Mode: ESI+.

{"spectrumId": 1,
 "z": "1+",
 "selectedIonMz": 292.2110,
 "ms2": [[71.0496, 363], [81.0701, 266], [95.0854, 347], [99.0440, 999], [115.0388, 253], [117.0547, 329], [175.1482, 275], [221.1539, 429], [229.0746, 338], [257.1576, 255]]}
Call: Tentative composition C14H30NO5+. Estimated probability 0.56. Eluted at 205 s.
Peak assignments: m/z 71.0496 C4H7O+; m/z 81.0701 C6H9+; m/z 95.0854 C7H11+; m/z 99.0440 C5H7O2+; m/z 115.0388 C5H7O3+; m/z 117.0547 C5H9O3+; m/z 175.1482 C13H19+; m/z 221.1539 C14H21O2+

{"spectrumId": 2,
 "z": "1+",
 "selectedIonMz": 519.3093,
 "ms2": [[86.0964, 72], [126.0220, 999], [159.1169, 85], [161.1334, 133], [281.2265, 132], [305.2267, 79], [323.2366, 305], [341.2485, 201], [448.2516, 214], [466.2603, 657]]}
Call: C25H47N2O7S+; most likely C25H43NO7S as [M+NH4]+. No structure assigned. Likely class: Steroids and steroid derivatives. Estimated probability 0.73. Eluted at 205 s.
Peak assignments: m/z 86.0964 C5H12N+; m/z 126.0220 C2H8NO3S+; m/z 159.1169 C12H15+; m/z 161.1334 C12H17+; m/z 281.2265 C21H29+; m/z 341.2485 C23H33O2+; m/z 448.2516 C25H38NO4S+
Structure candidates for C25H43NO7S [M+NH4]+, most likely first: CC(CC(=O)NCCS(=O)(=O)O)C1CCC2C3C(O)C(O)C4CC(O)CCC4(C)C3CCC12C (in silico), p=0.10; CC(CC(=O)NCCS(=O)(=O)O)C1CCC2C3C(O)CC4CC(O)CCC4(C)C3CC(O)C12C, p=0.08; not listed, p=0.82

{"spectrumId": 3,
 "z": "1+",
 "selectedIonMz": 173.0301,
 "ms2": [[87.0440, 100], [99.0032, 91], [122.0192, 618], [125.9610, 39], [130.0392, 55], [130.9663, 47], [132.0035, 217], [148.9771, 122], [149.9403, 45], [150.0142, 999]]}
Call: Likely inorganic or metal-containing ion. A better scan would help confirm this. Estimated probability 0.78. Eluted at 206 s.

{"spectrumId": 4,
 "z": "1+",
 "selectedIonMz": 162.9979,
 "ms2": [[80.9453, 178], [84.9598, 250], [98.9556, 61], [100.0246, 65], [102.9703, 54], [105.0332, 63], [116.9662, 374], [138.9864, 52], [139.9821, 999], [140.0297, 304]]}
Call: Likely inorganic or metal-containing ion. Estimated probability 0.80. Eluted at 207 s.

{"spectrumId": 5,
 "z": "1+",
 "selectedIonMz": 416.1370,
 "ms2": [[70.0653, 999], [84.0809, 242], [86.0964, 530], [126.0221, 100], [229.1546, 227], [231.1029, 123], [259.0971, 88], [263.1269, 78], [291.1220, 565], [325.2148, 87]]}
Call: C18H26NO8S+; most likely C18H25NO8S as [M+H]+. No structure assigned. A better scan would help confirm this. Estimated probability 0.73. Eluted at 208 s.
Peak assignments: m/z 70.0653 C4H8N+; m/z 84.0809 C5H10N+; m/z 86.0964 C5H12N+; m/z 126.0221 C2H8NO3S+; m/z 259.0971 C15H15O4+; m/z 263.1269 C15H19O4+; m/z 291.1220 C16H19O5+
Structure candidates for C18H25NO8S [M+H]+, most likely first: COC1=C(OC)C(=O)C(CC=C(C)CCC(=O)NCCS(=O)(=O)O)=C(C)C1=O (in silico), p=0.15; not listed, p=0.85

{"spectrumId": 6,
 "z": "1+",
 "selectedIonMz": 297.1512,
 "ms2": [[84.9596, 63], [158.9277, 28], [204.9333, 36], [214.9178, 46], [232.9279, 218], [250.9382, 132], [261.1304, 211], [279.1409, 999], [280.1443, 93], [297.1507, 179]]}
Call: Candidate ion formulas, none certain: C16H25O3S+ (score 0.58, explains 38%). Top candidate: [M+H]+ of C16H24O3S. Under C16H25O3S+: fragment formulas: 279.1409 C16H23O2S+, 261.1304 C16H21OS+. Losses from the precursor: H2O to 279.1409, 2 H2O to 261.1304. Eluted at 208 s.

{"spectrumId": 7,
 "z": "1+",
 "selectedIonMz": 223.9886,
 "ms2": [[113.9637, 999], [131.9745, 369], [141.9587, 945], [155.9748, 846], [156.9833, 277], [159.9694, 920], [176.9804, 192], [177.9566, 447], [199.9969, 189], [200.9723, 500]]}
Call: Likely inorganic or metal-containing ion. Estimated probability 0.80. Eluted at 209 s.

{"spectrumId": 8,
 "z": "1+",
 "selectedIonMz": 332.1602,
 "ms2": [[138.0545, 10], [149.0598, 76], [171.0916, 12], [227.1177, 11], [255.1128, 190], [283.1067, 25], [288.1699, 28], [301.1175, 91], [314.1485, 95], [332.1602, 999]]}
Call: C17H22N3O4+; most likely C17H21N3O4 as [M+H]+. No structure assigned. Estimated probability 0.79. Eluted at 211 s.
Peak assignments: m/z 138.0545 C7H8NO2+; m/z 149.0598 C9H9O2+; m/z 171.0916 C11H11N2+; m/z 227.1177 C14H15N2O+; m/z 255.1128 C15H15N2O2+; m/z 283.1067 C16H15N2O3+; m/z 288.1699 C16H22N3O2+; m/z 301.1175 C16H17N2O4+; m/z 332.1602 precursor

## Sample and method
Sample origin: Mus musculus
Mass spectrometer: Q Exactive
Preparation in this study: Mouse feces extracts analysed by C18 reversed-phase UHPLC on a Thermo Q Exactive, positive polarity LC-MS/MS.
Sample metadata: material: feces; medium: high-fat diet
Title: SEED - Fpr1
